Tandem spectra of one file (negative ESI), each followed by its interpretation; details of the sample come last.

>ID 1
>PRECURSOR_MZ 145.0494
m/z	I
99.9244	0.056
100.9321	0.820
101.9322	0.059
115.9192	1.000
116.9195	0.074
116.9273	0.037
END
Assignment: Reads as inorganic or metal-containing ion. Confidence 0.80. The spectrum may be mixed. Observed at 245 s. Energy setting: 21.5.

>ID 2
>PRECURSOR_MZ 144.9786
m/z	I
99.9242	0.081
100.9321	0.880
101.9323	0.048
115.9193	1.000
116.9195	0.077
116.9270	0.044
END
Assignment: Reads as inorganic or metal-containing ion. Confidence 0.80. The spectrum may be mixed. Observed at 245 s. Energy setting: 21.5.

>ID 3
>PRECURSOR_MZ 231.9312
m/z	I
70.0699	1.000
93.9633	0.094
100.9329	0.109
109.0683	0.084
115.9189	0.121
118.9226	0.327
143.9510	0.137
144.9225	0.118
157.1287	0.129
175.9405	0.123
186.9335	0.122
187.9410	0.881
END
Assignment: Reads as inorganic or metal-containing ion. Confidence 0.80. Observed at 246 s. Energy setting: 21.5.

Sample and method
Organism: Solanum lycopersicum
Instrument: Thermo Q Exactive Plus Orbitrap
Study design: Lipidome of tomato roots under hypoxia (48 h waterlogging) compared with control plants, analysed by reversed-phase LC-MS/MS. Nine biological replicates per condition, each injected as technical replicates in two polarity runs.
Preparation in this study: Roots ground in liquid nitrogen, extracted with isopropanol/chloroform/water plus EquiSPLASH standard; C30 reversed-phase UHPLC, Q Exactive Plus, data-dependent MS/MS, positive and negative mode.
Sample: material: roots; strain: Moneymaker; extract: isopropanol/chloroform/methanol lipid extraction; method: C30 reversed phase, negative mode; treatment: hypoxia (48 h waterlogging)
Dataset: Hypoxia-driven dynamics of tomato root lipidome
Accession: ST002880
